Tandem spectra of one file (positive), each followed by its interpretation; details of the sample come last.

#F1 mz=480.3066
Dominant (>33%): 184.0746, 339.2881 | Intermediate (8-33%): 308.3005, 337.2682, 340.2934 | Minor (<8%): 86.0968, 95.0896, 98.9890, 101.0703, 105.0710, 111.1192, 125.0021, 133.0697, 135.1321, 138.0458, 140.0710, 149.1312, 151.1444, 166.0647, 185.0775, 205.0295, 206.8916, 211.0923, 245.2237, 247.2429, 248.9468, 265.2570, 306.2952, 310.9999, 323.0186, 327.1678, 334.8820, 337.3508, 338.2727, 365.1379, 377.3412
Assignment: Composition C23H47NO7P+; not identified further. Elutes at 6.3 min.

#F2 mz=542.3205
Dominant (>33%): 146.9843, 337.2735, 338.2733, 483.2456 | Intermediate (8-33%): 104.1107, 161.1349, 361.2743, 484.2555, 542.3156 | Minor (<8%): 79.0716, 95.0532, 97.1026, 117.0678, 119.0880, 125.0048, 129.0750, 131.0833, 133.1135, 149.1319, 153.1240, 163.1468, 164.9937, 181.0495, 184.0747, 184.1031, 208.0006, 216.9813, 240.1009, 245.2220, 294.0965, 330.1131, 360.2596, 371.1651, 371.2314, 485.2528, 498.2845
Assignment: C26H50NNaO7P+; most likely C26H50NO7P as [M+Na]+. No structure assigned. Likely class: Glycerophospholipids. Elutes at 6.4 min.
Fragment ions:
- 542.3156 = C26H50NNaO7P+ (precursor)
- 483.2456 = C23H41NaO7P+ loss of C3H9N
- 371.2314 = C18H37NaO4P+ loss of C8H13NO3
- 361.2743 = C23H37O3+ loss of C3H13NNaO4P
- 337.2735 = C21H37O3+
- 184.0747 = C12H10NO+
- 181.0495 = C9H9O4+
- 149.1319 = C11H17+
- 146.9843 = C4H4O4P+

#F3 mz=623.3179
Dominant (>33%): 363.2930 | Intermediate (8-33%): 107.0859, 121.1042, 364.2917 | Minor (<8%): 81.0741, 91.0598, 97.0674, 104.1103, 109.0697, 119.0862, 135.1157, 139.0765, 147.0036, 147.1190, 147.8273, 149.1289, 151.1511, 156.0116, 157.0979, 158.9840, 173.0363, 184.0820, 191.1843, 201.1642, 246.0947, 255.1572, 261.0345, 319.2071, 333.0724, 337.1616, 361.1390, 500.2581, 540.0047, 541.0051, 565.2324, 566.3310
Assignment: Best ion formula, uncertain: C29H52O12P+. A better scan would help confirm this. Elutes at 6.4 min.

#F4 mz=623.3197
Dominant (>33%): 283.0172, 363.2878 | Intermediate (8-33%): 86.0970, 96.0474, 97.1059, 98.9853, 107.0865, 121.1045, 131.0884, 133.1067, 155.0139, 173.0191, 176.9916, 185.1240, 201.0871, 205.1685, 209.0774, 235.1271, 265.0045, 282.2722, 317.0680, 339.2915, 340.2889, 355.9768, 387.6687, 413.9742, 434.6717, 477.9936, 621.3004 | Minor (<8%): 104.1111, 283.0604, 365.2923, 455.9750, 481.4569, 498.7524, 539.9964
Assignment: A weak lead: LPI 20:3, C29H51O12P, [M+H]+. A better scan would help confirm this. Elutes at 6.5 min.
Fragment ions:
- 363.2878 = C23H39O3+
- 283.0604 = C16H11O5+
- 283.0172 = C15H8O4P+
- 107.0865 = C8H11+

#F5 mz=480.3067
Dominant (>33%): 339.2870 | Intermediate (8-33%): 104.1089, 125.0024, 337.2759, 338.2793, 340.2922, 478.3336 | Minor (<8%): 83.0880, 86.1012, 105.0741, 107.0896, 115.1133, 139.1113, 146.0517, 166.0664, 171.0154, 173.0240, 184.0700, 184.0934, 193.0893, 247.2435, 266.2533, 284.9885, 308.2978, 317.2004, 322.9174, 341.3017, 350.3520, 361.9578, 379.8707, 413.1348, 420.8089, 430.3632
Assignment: Composition C23H47NO7P+; not identified further. Elutes at 6.5 min.

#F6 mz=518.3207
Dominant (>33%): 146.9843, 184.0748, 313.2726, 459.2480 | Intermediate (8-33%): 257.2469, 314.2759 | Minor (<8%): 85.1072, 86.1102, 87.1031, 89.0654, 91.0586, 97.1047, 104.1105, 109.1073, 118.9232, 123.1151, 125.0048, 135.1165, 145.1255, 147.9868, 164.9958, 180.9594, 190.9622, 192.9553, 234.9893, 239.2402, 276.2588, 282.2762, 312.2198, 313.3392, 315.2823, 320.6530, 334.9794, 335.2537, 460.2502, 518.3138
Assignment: A weak lead: LPC 16:0, C24H50NO7P, [M+Na]+. Elutes at 6.6 min.
Fragment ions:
- 459.2480 = C21H41NaO7P+ loss of C3H9N
- 313.2726 = C19H37O3+
- 257.2469 = C16H33O2+
- 184.0748 = C12H10NO+
- 146.9843 = C4H4O4P+

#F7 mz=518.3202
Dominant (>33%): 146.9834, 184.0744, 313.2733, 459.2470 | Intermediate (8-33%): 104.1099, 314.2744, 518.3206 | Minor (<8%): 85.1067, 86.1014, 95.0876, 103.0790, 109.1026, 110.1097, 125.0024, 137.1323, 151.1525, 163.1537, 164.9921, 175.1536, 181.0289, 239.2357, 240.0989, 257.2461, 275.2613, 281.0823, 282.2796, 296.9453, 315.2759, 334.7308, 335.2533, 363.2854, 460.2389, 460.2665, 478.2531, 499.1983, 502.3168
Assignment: A weak lead: LPC 16:0, C24H50NO7P, [M+Na]+. Elutes at 6.6 min.
Fragment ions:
- 518.3206 = C24H50NNaO7P+ (precursor)
- 459.2470 = C21H41NaO7P+ loss of C3H9N
- 313.2733 = C19H37O3+
- 239.2357 = C16H31O+
- 164.9921 = C2H7NaO5P+
- 146.9834 = C4H4O4P+

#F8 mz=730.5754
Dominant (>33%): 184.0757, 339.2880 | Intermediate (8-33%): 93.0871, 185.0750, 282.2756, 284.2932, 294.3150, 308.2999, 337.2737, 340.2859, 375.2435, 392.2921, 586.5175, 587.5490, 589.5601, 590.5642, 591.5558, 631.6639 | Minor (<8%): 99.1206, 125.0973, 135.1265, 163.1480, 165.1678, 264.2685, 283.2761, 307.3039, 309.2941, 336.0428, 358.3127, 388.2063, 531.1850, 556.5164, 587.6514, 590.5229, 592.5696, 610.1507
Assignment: Best ion formula, uncertain: C41H81NO7P+. Elutes at 6.7 min.
Fragment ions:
- 586.5175 = C38H68NO3+ loss of C3H13O4P
- 392.2921 = C20H43NO4P+
- 358.3127 = C24H40NO+
- 340.2859 = C20H38NO3+
- 339.2880 = C21H39O3+
- 337.2737 = C21H37O3+
- 294.3150 = C20H40N+
- 284.2932 = C18H38NO+
- 264.2685 = C18H34N+
- 184.0757 = C12H10NO+
- 163.1480 = C12H19+

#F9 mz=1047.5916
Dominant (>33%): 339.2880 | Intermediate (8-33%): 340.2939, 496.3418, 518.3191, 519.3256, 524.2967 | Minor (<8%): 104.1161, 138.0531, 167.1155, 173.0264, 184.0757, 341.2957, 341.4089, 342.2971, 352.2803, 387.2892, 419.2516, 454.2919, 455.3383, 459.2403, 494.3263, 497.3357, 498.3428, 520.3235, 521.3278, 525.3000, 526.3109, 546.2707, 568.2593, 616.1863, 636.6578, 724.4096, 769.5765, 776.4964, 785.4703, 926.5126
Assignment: Best ion formula, uncertain: C48H93N2O18P2+. Elutes at 6.7 min.
Fragment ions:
- 339.2880 = C21H39O3+
- 184.0757 = C12H10NO+

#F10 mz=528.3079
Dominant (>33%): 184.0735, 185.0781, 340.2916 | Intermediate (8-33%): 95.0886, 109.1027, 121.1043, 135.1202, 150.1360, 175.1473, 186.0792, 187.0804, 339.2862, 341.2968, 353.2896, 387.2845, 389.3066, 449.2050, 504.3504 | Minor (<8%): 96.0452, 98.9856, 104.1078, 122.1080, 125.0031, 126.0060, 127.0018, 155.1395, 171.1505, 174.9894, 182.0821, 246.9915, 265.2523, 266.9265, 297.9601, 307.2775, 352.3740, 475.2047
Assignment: Best ion formula, uncertain: C27H47NO7P+. A better scan would help confirm this. Elutes at 6.8 min.

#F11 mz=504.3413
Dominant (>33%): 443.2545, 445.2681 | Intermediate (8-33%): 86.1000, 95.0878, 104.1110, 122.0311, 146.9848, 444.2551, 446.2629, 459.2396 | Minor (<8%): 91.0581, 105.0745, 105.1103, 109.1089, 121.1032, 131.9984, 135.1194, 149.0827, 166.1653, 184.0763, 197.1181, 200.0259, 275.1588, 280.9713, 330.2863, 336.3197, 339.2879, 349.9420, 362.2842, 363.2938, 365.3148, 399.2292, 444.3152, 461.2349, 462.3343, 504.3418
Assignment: A weak lead: LPC O-16:0, C24H52NO6P, [M+Na]+. Elutes at 6.9 min.
Fragment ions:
- 504.3418 = C24H52NNaO6P+ (precursor)
- 446.2629 = C20H42NNaO6P+ loss of C4H10
- 445.2681 = C21H43NaO6P+ loss of C3H9N
- 197.1181 = C11H17O3+
- 146.9848 = C4H4O4P+

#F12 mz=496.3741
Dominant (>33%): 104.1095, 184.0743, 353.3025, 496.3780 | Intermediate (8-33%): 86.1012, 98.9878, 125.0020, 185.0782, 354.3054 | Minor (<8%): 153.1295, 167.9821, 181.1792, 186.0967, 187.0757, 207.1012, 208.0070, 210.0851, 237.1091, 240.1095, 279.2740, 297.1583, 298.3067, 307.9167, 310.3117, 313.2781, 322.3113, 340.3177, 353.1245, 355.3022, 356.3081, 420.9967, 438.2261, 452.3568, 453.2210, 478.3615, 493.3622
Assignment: C25H55NO6P+; most likely C25H54NO6P as [M+H]+. No structure assigned. A better scan would help confirm this. Elutes at 7.1 min.
Fragment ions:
- 496.3780 = C25H55NO6P+ (precursor)
- 310.3117 = C20H40NO+ loss of C5H15O5P
- 184.0743 = C5H15NO4P+
Chance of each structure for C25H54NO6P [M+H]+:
- 8% 1-O-hexadecyl-2-C-methyl-3-phosphatidylcholine, CCCCCCCCCCCCCCCCOCC(C)(O)COP(=O)([O-])OCC[N+](C)(C)C
- 4% 1-O-Hexadecyl-2-O-methyl-rac-glycero-3-phosphocholine, CCCCCCCCCCCCCCCCOCC(COP(=O)([O-])OCC[N+](C)(C)C)OC
- 88% something else

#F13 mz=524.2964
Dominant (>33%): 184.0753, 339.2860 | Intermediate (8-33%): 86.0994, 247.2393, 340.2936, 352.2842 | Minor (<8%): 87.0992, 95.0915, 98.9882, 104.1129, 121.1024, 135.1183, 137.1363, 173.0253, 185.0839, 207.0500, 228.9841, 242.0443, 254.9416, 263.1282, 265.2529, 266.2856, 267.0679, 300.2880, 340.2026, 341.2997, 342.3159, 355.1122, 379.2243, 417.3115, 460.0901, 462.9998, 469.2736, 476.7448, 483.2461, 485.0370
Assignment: C24H47NO9P+; most likely C24H46NO9P as [M+H]+. No structure assigned. A better scan would help confirm this. Elutes at 7.1 min.
Fragment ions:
- 417.3115 = C23H46O4P+ loss of CHNO5
- 352.2842 = C21H38NO3+ loss of C3H9O6P
- 266.2856 = C18H36N+
- 265.2529 = C18H33O+
- 184.0753 = C12H10NO+

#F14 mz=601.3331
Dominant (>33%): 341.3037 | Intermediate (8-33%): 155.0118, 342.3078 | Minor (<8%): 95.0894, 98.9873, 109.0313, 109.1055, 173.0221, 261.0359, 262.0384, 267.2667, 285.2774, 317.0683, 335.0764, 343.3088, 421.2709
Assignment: A weak lead: LPI 18:0, C27H53O12P, [M+H]+. Elutes at 7.1 min.
Fragment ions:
- 341.3037 = C21H41O3+
- 261.0359 = C6H14O9P+

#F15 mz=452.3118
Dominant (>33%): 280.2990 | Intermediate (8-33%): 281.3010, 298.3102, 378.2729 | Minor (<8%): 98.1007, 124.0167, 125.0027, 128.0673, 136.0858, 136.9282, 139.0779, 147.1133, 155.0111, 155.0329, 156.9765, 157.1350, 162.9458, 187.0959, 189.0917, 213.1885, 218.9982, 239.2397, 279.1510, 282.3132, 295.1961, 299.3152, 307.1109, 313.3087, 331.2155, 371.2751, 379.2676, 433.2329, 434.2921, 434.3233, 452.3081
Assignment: A weak lead: LPE O-17:1, C22H46NO6P, [M+H]+. A better scan would help confirm this. Elutes at 7.1 min.
Fragment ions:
- 298.3102 = C19H40NO+ loss of C3H7O5P
- 280.2990 = C19H38N+ loss of C3H9O6P
- 155.0111 = C3H8O5P+

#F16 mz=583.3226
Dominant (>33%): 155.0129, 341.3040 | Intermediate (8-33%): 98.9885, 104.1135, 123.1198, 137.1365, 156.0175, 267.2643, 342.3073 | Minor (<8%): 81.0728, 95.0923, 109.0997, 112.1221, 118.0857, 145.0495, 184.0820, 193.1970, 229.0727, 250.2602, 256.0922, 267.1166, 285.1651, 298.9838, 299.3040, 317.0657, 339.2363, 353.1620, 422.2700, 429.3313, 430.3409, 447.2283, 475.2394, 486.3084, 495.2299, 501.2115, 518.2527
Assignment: Best ion formula, uncertain: C32H48NaO8+. A better scan would help confirm this. Elutes at 7.1 min.
Fragment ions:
- 341.3040 = C21H41O3+
- 339.2363 = C16H35O7+
- 285.1651 = C22H21+

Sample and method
Sample origin: Homo sapiens
MS platform: maXis
Material: sputum
Clinical group: cystic fibrosis
Method: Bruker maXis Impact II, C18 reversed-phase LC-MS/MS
Extract: ethyl acetate and methanol
Study: Longitudinal CF Sputum Samples
Keywords: Cystic Fibrosis
MassIVE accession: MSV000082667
